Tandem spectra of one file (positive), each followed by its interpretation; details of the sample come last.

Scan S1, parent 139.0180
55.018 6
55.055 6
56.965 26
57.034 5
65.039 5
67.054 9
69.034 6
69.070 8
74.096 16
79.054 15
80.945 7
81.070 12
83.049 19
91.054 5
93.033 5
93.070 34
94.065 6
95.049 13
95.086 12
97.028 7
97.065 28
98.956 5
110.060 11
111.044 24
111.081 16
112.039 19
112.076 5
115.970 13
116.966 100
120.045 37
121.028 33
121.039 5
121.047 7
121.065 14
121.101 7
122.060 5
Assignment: Low-mass fragments fit 65.039 C5H5+. Eluted at 2.6 min.

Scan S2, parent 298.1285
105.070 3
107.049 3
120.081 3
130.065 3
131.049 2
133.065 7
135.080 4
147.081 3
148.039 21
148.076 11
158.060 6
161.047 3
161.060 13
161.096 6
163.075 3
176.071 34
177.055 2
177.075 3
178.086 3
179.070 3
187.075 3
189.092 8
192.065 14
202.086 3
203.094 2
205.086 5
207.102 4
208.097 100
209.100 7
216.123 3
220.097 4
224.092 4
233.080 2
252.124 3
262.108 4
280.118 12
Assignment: [M+H]+ of C14H19NO6; best candidate, uncertain: Triticone E, CCC=C1C=CC(=O)C(O)C12C(=O)N(OC)C(C)(O)C2O. Confidence 0.53. Eluted at 2.6 min.
Fragment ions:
- 280.118 C14H18NO5+ (loss of H2O)
- 208.097 C11H14NO3+ (loss of C3H6O3)
- 207.102 C12H15O3+ (loss of C2H5NO3)
- 205.086 C12H13O3+ (loss of C2H7NO3)
- 192.065 C10H10NO3+
- 189.092 C12H13O2+
- 176.071 C10H10NO2+
- 161.096 C11H13O+
- 161.060 C10H9O2+
- 158.060 C10H8NO+
- 148.076 C9H10NO+
- 148.039 C8H6NO2+
- 133.065 C9H9O+
Candidates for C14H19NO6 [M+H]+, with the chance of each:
- Triticone E, CCC=C1C=CC(=O)C(O)C12C(=O)N(OC)C(C)(O)C2O (53%)
- something else (47%)

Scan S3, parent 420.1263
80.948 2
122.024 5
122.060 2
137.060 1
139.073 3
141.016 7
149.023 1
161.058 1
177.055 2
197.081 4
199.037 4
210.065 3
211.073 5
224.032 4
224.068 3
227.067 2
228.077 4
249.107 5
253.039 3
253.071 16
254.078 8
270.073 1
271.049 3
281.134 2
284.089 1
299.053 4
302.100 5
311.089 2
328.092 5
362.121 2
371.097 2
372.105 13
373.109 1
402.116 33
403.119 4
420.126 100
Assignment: Likely formula C18H23NO9 ([M+Na]+, ion C18H23NNaO9+). Another ion of the same compound would help confirm this. Confidence 0.84. Eluted at 2.6 min.
Fragment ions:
- 420.126 C18H23NNaO9+ precursor
- 402.116 C18H21NNaO8+ (loss of H2O)
- 372.105 C17H19NNaO7+ (loss of CH4O2)
- 362.121 C16H21NNaO7+ (loss of C2H2O2)
- 328.092 C16H17NaO6+•
- 311.089 C16H16NaO5+
- 302.100 C14H17NNaO5+
- 299.053 C14H12NaO6+
- 284.089 C14H15NNaO4+
- 254.078 C13H13NNaO3+
- 253.071 C12H13O6+
- 227.067 C12H12NaO3+
- 224.068 C12H11NNaO2+
- 224.032 C11H7NNaO3+
- 211.073 C12H12NaO2+
- 199.037 C10H8NaO3+
- 197.081 C10H13O4+
- 177.055 C10H9O3+
- 141.016 C4H6NaO4+
- 139.073 C6H12NaO2+
- 122.060 C7H8NO+
- 122.024 C6H4NO2+

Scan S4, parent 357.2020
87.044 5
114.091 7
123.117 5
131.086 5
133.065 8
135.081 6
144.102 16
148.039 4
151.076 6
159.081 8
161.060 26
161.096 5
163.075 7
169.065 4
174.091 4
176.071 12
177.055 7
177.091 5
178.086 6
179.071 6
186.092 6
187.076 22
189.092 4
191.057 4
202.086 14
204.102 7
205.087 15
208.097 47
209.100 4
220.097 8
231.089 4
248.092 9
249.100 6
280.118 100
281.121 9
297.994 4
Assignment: Tentative composition C17H29N2O6+. Confidence 0.58. Eluted at 2.7 min.
Fragment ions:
- 280.118 C14H18NO5+ (loss of C3H11NO)
- 208.097 C11H14NO3+
- 187.076 C12H11O2+
- 186.092 C12H12NO+
- 179.071 C10H11O3+
- 178.086 C10H12NO2+
- 177.091 C11H13O2+
- 177.055 C10H9O3+
- 176.071 C10H10NO2+
- 163.075 C10H11O2+
- 161.096 C11H13O+
- 161.060 C10H9O2+
- 159.081 C11H11O+
- 151.076 C9H11O2+
- 148.039 C8H6NO2+
- 144.102 C7H14NO2+
- 135.081 C9H11O+
- 133.065 C9H9O+
- 131.086 C10H11+
- 123.117 C9H15+
- 114.091 C6H12NO+
- 87.044 C4H7O2+

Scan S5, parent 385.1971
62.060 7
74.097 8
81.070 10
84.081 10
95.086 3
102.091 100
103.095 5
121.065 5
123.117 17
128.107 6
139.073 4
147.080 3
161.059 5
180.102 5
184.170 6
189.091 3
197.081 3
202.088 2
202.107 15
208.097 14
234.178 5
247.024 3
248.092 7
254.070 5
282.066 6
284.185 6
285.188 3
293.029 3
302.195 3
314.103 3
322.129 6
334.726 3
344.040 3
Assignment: Low-mass fragments fit 128.107 C7H14NO+, 123.117 C9H15+, 121.065 C8H9O+, 102.091 C5H12NO+, 84.081 C5H10N+, 81.070 C6H9+, 74.097 C4H12N+, 62.060 C2H8NO+. Ranked ion formulas (unconfirmed): C18H29N2O7+ 0.41. Eluted at 2.7 min.

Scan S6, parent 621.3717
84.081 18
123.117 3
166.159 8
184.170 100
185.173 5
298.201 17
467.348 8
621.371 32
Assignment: Low-mass fragments fit 166.159 C11H20N+, 84.081 C5H10N+. Commonly read as 84.081 (lysine or pipecolate immonium), though other structures fit. Eluted at 2.8 min.

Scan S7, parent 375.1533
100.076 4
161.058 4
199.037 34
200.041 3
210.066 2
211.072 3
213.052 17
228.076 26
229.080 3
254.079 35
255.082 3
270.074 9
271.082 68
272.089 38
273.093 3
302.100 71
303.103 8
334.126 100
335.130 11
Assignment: Tentative composition C17H24N2NaO6+. Another ion of the same compound would help confirm this. Confidence 0.63. Eluted at 2.8 min.
Fragment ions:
- 334.126 C15H21NNaO6+ (loss of C2H3N)
- 302.100 C14H17NNaO5+ (loss of C3H7NO)
- 272.089 C13H15NNaO4+
- 271.082 C13H14NNaO4+•
- 270.074 C13H13NNaO4+
- 254.079 C13H13NNaO3+
- 228.076 C12H13NaO3+•
- 213.052 C11H10NaO3+
- 199.037 C10H8NaO3+
- 161.058 C8H10NaO2+

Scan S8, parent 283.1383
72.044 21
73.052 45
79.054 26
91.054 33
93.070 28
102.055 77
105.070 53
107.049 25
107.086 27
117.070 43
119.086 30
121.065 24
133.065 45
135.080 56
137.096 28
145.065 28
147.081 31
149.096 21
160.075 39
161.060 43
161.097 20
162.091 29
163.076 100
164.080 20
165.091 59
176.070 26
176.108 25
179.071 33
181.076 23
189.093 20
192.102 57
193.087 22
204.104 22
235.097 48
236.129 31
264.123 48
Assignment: Low-mass fragments fit 165.091 C10H13O2+, 137.096 C9H13O+, 107.049 C7H7O+, 102.055 C4H8NO2+, 93.070 C7H9+, 79.054 C6H7+, 72.044 C3H6NO+. Eluted at 2.5 min.

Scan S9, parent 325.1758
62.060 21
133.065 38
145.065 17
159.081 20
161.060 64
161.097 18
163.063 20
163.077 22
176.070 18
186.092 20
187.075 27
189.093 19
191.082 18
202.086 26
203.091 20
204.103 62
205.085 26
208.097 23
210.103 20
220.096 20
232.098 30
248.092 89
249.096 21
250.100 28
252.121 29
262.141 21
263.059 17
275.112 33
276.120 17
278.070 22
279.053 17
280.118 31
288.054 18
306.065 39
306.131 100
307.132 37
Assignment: Tentative composition C16H25N2O5+. This scan alone may not settle the call. Eluted at 2.6 min.

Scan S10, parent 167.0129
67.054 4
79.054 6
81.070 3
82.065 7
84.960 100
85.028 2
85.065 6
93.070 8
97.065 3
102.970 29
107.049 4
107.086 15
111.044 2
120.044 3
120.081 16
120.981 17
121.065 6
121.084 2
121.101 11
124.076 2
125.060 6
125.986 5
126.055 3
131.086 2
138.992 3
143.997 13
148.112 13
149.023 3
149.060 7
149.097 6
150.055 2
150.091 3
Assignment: Likely calcium adduct ion: CaC5H7N2O2+. This scan alone may not settle the call. Confidence 0.87. Eluted at 2.8 min.

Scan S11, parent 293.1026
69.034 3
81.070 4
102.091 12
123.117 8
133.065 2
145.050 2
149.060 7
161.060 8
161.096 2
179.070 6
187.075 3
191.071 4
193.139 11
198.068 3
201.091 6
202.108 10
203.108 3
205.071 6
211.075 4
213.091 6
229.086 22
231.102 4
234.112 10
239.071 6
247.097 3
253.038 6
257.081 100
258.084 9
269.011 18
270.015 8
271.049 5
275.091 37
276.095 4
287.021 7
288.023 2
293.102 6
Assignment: Likely Altenuene, COc1cc(O)c2c(c1)C1=CC(O)C(O)CC1(C)OC2=O (C15H16O6, [M+H]+). Confidence 0.87. Eluted at 2.6 min.
Fragment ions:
- 293.102 C15H17O6+ precursor
- 275.091 C15H15O5+ (loss of H2O)
- 257.081 C15H13O4+ (loss of 2 H2O)
- 239.071 C15H11O3+ (loss of 3 H2O)
- 231.102 C14H15O3+ (loss of CH2O3)
- 229.086 C14H13O3+ (loss of CH2O2 + H2O)
- 213.091 C14H13O2+ (loss of CH4O4)
- 205.071 C8H13O6+ (loss of C7H4)
- 201.091 C13H13O2+ (loss of C2H4O4)
- 179.070 C10H11O3+
- 161.060 C10H9O2+
- 149.060 C9H9O2+
- 81.070 C6H9+
Candidates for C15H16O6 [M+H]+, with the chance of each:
- Altenuene, COc1cc(O)c2c(c1)C1=CC(O)C(O)CC1(C)OC2=O (87%)
- something else (13%)

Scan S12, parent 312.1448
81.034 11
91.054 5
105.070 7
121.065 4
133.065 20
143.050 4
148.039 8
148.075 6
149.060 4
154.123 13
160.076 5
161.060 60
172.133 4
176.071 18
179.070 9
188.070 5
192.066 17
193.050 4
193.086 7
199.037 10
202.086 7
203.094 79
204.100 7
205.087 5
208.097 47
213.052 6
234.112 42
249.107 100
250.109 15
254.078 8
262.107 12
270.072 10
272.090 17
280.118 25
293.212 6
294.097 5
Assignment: Tentative composition C15H22NO6+. Confidence 0.77. Eluted at 2.7 min.
Fragment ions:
- 280.118 C14H18NO5+ (loss of CH4O)
- 262.107 C14H16NO4+ (loss of CH6O2)
- 234.112 C13H16NO3+ (loss of C2H6O3)
- 208.097 C11H14NO3+
- 203.094 C12H13NO2+•
- 202.086 C12H12NO2+
- 193.086 C11H13O3+
- 193.050 C10H9O4+
- 192.066 C10H10NO3+
- 179.070 C10H11O3+
- 176.071 C10H10NO2+
- 172.133 C9H18NO2+
- 161.060 C10H9O2+
- 160.076 C10H10NO+
- 154.123 C9H16NO+
- 149.060 C9H9O2+
- 148.075 C9H10NO+
- 148.039 C8H6NO2+
- 143.050 C10H7O+
- 133.065 C9H9O+
- 121.065 C8H9O+
- 105.070 C8H9+
- 91.054 C7H7+
- 81.034 C5H5O+

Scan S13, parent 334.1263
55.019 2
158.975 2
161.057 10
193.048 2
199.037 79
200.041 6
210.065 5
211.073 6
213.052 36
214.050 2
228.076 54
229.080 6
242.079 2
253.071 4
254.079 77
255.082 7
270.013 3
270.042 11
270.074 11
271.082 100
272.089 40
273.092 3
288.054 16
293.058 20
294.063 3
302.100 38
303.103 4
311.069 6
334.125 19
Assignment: Likely Spirostaphylotrichin X, CCC=C1C=CC(=O)C(O)C12C(=O)N(OC)C(C)(OC)C2O (C15H21NO6, [M+Na]+). Confidence 0.71. Eluted at 2.7 min.
Fragment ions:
- 334.125 C15H21NNaO6+ precursor
- 302.100 C14H17NNaO5+ (loss of CH4O)
- 272.089 C13H15NNaO4+ (loss of C2H6O2)
- 253.071 C12H13O6+ (loss of C3H8NNa)
- 228.076 C12H13NaO3+•
- 213.052 C11H10NaO3+
- 211.073 C12H12NaO2+
- 199.037 C10H8NaO3+
- 161.057 C8H10NaO2+
Candidates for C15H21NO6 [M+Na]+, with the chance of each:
- Spirostaphylotrichin X, CCC=C1C=CC(=O)C(O)C12C(=O)N(OC)C(C)(OC)C2O (71%)
- something else (29%)

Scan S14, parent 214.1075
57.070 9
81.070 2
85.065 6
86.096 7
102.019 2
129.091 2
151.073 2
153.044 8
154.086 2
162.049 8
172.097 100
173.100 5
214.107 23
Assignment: Likely formula C10H15NO4 ([M+H]+, ion C10H16NO4+). Confidence 0.71. Eluted at 2.7 min.
Fragment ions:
- 214.107 C10H16NO4+ precursor
- 172.097 C8H14NO3+ (loss of C2H2O)
- 86.096 C5H12N+
- 85.065 C5H9O+
- 57.070 C4H9+

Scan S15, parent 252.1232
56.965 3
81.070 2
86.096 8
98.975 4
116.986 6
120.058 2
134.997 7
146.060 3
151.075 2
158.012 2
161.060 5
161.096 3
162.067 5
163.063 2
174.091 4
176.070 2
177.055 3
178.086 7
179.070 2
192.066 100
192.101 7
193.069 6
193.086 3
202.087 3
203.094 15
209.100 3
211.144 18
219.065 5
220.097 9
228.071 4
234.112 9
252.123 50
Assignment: Tentative composition C13H18NO4+. Confidence 0.78. Eluted at 2.6 min.
Fragment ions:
- 252.123 C13H18NO4+ precursor
- 234.112 C13H16NO3+ (loss of H2O)
- 220.097 C12H14NO3+ (loss of CH4O)
- 203.094 C12H13NO2+•
- 192.101 C11H14NO2+ (loss of C2H4O2)
- 192.066 C10H10NO3+ (loss of C3H8O)
- 178.086 C10H12NO2+ (loss of C3H6O2)
- 174.091 C11H12NO+ (loss of C2H6O3)
- 161.060 C10H9O2+ (loss of C3H9NO2)
- 86.096 C5H12N+

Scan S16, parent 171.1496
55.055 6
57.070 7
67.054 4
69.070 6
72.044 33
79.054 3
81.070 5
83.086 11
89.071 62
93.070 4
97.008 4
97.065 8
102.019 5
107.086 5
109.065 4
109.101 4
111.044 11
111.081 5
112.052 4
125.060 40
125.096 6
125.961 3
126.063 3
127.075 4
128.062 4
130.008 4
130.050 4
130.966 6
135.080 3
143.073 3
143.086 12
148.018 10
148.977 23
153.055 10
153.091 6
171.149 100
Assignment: Likely formula C9H18N2O ([M+H]+, ion C9H19N2O+). Confidence 0.80. Eluted at 2.5 min.
Fragment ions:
- 171.149 C9H19N2O+ precursor
- 125.096 C8H13O+ (loss of CH6N2)
- 111.081 C7H11O+ (loss of C2H8N2)
- 109.101 C8H13+ (loss of CH6N2O)
- 107.086 C8H11+ (loss of CH8N2O)
- 97.065 C6H9O+ (loss of C3H10N2)
- 93.070 C7H9+ (loss of C2H10N2O)
- 89.071 C3H9N2O+ (loss of C6H10)
- 83.086 C6H11+ (loss of C3H8N2O)
- 81.070 C6H9+ (loss of C3H10N2O)
- 79.054 C6H7+ (loss of C3H12N2O)
- 72.044 C3H6NO+ (loss of C6H13N)
- 69.070 C5H9+
- 67.054 C5H7+
- 57.070 C4H9+
- 55.055 C4H7+

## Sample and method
Source: Alternaria
MS platform: Q Exactive
Run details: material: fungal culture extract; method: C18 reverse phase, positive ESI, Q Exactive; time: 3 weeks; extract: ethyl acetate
Dataset: Chemical and Genetic Fungal Diversity
MassIVE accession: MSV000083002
